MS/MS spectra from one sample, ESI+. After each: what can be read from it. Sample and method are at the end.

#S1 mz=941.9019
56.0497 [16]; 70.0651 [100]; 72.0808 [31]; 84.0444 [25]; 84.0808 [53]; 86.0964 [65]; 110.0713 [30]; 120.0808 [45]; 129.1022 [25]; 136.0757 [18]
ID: By mass alone: 136.0757 C8H10NO+, 110.0713 C5H8N3+, 86.0964 C5H12N+, 84.0808 C5H10N+, 84.0444 C4H6NO+, 72.0808 C4H10N+, 70.0651 C4H8N+, 56.0497 C3H6N+. No confident formula. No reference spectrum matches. tR 315 s.

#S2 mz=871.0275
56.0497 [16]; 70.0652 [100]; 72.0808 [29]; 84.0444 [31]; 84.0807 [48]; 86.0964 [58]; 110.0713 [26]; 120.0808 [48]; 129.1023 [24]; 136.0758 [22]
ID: By mass alone: 136.0758 C8H10NO+, 110.0713 C5H8N3+, 86.0964 C5H12N+, 84.0807 C5H10N+, 84.0444 C4H6NO+, 72.0808 C4H10N+, 70.0652 C4H8N+, 56.0497 C3H6N+. No confident formula. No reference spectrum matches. tR 314 s.

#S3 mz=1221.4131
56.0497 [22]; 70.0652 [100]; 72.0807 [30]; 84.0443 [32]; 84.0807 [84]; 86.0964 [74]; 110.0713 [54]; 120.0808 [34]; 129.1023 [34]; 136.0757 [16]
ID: By mass alone: 136.0757 C8H10NO+, 110.0713 C5H8N3+, 86.0964 C5H12N+, 84.0807 C5H10N+, 84.0443 C4H6NO+, 72.0807 C4H10N+, 70.0652 C4H8N+, 56.0497 C3H6N+. No confident formula. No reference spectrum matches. tR 313 s.

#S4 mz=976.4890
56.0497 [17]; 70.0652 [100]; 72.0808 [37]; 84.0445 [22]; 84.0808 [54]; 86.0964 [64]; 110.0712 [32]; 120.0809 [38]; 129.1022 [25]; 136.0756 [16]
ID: By mass alone: 136.0756 C8H10NO+, 110.0712 C5H8N3+, 86.0964 C5H12N+, 84.0808 C5H10N+, 84.0445 C4H6NO+, 72.0808 C4H10N+, 70.0652 C4H8N+, 56.0497 C3H6N+. No confident formula. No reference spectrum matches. tR 314 s.

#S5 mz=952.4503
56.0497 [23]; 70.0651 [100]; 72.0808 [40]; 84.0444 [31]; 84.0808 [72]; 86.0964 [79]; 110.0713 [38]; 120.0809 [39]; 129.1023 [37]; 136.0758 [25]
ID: By mass alone: 136.0758 C8H10NO+, 110.0713 C5H8N3+, 86.0964 C5H12N+, 84.0808 C5H10N+, 84.0444 C4H6NO+, 72.0808 C4H10N+, 70.0651 C4H8N+, 56.0497 C3H6N+. No confident formula. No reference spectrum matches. tR 314 s.

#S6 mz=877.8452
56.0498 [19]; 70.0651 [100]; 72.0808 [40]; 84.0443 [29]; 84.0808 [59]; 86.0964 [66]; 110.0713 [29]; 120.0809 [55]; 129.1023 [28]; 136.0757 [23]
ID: By mass alone: 136.0757 C8H10NO+, 110.0713 C5H8N3+, 86.0964 C5H12N+, 84.0808 C5H10N+, 84.0443 C4H6NO+, 72.0808 C4H10N+, 70.0651 C4H8N+, 56.0498 C3H6N+. No confident formula. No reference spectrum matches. tR 314 s.

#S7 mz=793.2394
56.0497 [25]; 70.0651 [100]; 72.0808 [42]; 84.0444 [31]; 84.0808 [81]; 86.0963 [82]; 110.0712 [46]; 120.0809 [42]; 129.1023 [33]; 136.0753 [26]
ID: By mass alone: 136.0753 C8H10NO+, 110.0712 C5H8N3+, 86.0963 C5H12N+, 84.0808 C5H10N+, 84.0444 C4H6NO+, 72.0808 C4H10N+, 70.0651 C4H8N+, 56.0497 C3H6N+. No confident formula. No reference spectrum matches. tR 314 s.

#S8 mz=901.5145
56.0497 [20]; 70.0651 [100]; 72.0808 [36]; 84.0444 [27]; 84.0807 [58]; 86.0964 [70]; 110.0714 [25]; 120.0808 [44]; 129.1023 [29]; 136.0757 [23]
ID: By mass alone: 136.0757 C8H10NO+, 110.0714 C5H8N3+, 86.0964 C5H12N+, 84.0807 C5H10N+, 84.0444 C4H6NO+, 72.0808 C4H10N+, 70.0651 C4H8N+, 56.0497 C3H6N+. No confident formula. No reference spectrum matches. tR 314 s.

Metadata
Sample origin: Mus musculus
Mass spectrometer: Q Exactive
Preparation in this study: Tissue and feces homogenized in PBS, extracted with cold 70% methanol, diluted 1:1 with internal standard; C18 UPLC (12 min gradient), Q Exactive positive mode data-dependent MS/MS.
Sample metadata: extract: 70% methanol; material: liver
Study: BAAT knockout mouse metabolome
Accession: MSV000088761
